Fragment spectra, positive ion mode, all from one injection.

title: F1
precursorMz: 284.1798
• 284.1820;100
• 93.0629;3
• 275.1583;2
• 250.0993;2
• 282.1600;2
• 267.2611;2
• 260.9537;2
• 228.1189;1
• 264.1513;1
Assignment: Best ion formula, uncertain: C13H27NNaO4+. This ion alone may not settle the call. RT = 3.1 min

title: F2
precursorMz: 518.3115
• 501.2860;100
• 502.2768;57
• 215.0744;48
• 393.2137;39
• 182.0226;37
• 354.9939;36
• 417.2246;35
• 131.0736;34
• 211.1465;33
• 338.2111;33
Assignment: Tentative formulas, best first: C29H44NO7+ 0.47. Neutral losses: NH3 to 501.2860. RT = 3.1 min

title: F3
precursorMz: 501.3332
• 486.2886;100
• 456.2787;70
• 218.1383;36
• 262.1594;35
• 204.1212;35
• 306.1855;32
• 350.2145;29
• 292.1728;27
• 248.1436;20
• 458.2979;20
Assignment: Neutral losses: C2H7N to 456.2787. RT = 2.6 min

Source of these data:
Sample origin: Homo sapiens
MS platform: maXis
Preparation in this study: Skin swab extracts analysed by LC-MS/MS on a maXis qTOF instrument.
Material: skin swab extract
Project: skin swabs
Tags: skin swabs, lesions
